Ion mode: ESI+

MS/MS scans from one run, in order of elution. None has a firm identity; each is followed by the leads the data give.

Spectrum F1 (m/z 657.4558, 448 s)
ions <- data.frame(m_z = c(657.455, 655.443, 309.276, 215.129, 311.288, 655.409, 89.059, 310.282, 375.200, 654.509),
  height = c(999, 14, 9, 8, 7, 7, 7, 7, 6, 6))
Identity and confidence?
Ion formula probably C34H66NaO10+. This scan alone may not settle the call.

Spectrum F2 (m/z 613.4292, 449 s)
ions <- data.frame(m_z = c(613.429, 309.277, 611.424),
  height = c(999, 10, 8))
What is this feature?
Likely formula C32H62O9 ([M+Na]+, ion C32H62NaO9+). Likely class: Fatty Acyls. This scan alone may not settle the call. (p = 0.84).
Assigned peaks: 309.277 C20H37O2+
Possible structures for C32H62O9 [M+Na]+ (probability): CCCCCCCCC=CCCCCCCCC(=O)OCCOCCOCCOCCOCCOCCOCCO (in silico) (16%) | none of these (84%)

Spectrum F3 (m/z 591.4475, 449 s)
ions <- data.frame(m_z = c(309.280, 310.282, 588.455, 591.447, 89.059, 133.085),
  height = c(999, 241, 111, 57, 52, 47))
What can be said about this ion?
Likely formula C32H62O9 ([M+H]+, ion C32H63O9+).

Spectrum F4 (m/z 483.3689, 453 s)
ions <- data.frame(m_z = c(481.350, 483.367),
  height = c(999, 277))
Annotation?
Ion formula probably C28H51O6+. This scan alone may not settle the call.

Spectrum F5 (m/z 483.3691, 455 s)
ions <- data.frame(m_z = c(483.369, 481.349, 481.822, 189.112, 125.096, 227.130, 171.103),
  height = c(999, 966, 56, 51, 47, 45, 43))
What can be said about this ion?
Ion formula probably C28H51O6+. This scan alone may not settle the call.

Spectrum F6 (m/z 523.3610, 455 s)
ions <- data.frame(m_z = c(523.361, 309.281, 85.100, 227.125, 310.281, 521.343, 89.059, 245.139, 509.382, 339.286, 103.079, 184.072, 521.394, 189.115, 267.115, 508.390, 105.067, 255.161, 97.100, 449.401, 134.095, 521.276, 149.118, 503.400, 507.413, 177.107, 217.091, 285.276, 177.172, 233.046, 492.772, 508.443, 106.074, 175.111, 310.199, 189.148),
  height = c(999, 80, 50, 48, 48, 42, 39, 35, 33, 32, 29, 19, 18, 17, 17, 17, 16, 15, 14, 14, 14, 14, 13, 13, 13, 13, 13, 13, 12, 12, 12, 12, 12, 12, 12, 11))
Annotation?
Ion formula probably C28H52NaO7+. This scan alone may not settle the call.

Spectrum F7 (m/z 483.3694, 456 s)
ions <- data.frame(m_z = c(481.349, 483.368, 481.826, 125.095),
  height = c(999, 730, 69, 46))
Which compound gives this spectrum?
Ion formula probably C28H51O6+. This scan alone may not settle the call.

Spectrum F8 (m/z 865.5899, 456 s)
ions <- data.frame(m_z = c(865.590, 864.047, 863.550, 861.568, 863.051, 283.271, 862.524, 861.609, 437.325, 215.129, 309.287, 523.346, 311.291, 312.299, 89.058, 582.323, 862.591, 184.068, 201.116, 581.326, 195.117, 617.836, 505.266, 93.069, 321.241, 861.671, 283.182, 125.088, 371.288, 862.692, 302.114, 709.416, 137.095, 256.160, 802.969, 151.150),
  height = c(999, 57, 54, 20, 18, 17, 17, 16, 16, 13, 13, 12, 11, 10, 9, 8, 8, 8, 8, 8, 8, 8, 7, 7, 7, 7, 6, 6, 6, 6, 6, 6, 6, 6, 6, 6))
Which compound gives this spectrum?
By mass alone: 137.095 C9H13O+, 93.069 C7H9+. No confident formula. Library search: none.

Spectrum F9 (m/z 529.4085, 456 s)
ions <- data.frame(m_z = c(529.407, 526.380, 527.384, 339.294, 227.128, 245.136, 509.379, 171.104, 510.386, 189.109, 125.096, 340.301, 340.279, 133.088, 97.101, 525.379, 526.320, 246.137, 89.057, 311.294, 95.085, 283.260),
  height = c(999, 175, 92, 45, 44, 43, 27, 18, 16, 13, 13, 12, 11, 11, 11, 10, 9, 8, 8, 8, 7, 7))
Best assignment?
Ion formula probably C28H58NaO7+. This ion alone may not settle the call.

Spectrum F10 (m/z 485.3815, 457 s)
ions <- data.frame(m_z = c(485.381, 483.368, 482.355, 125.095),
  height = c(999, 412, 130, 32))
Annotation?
Ion formula probably C26H54NaO6+. This scan alone may not settle the call.

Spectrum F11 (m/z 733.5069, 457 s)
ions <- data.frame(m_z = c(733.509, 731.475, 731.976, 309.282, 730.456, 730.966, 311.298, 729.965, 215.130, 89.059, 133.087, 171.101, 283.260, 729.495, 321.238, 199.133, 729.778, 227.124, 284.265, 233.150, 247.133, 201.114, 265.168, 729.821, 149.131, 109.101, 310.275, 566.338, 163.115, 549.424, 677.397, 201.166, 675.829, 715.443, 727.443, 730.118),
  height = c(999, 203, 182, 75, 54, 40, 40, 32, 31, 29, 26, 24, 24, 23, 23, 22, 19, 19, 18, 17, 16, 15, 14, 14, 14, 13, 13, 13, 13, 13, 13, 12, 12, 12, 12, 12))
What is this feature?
By mass alone: 171.101 C9H15O3+, 109.101 C8H13+, 89.059 C4H9O2+. No confident formula. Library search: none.

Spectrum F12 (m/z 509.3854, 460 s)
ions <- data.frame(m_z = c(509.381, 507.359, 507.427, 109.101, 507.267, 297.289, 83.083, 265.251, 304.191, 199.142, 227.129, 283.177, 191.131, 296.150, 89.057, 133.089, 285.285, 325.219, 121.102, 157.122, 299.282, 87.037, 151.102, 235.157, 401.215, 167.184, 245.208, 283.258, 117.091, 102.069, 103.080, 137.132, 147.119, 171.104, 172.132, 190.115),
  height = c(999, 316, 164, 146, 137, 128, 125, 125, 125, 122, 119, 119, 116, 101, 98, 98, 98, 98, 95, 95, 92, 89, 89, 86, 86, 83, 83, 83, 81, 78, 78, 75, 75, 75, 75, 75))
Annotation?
By mass alone: 157.122 C9H17O2+, 137.132 C10H17+, 109.101 C8H13+. No confident formula. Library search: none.

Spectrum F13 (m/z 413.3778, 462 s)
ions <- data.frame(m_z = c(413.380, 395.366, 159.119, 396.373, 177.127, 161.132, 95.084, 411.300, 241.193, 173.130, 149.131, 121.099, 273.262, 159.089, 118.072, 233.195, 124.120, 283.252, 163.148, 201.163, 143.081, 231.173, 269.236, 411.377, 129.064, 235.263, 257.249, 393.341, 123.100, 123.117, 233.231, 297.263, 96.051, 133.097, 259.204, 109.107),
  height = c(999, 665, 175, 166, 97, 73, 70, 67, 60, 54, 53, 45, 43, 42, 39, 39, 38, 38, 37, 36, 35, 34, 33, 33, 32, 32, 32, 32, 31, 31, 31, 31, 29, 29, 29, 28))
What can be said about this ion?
Losses from the precursor: H2O to 395.366. Ranked ion formulas (unconfirmed): C29H49O+ (37% of fragment height). If C29H49O+: fragments: 395.366 C29H47+, 241.193 C18H25+, 201.163 C15H21+, 177.127 C12H17O+, 163.148 C12H19+, 161.132 C12H17+, 123.117 C9H15+, 95.084 C7H11+. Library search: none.

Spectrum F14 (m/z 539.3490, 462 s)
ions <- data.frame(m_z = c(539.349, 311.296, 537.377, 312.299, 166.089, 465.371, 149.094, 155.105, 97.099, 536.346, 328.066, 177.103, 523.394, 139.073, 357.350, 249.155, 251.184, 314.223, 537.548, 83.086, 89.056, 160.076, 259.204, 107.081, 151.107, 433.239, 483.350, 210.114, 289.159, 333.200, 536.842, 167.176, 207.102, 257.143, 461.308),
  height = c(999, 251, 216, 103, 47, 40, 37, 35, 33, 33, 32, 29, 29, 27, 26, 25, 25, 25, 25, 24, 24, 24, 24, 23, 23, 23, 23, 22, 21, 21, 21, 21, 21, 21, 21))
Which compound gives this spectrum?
By mass alone: 151.107 C5H15N2O3+, 107.081 C3H11N2O2+. No confident formula. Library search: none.

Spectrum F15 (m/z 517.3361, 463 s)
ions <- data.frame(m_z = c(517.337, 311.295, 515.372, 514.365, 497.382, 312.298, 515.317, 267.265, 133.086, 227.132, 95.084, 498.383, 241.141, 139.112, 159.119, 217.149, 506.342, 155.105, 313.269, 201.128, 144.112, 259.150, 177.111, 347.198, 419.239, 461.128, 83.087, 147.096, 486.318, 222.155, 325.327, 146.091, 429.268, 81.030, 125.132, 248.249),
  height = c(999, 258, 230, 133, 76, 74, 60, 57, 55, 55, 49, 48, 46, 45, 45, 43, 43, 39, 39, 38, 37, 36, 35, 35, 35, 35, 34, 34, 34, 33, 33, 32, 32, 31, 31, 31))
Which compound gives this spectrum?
Ion formula probably C27H49O9+. This scan alone may not settle the call.

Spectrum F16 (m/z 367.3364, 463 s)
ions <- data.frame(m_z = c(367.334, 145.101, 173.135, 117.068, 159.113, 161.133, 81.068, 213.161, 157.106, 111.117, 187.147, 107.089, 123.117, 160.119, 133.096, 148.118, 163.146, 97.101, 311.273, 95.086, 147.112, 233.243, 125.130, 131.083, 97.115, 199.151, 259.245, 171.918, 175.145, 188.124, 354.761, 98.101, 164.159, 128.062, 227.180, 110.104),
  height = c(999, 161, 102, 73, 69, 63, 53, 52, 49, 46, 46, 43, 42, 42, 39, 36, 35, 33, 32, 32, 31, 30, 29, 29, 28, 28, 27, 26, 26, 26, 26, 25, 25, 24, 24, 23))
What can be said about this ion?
Ion formula probably C27H43+.
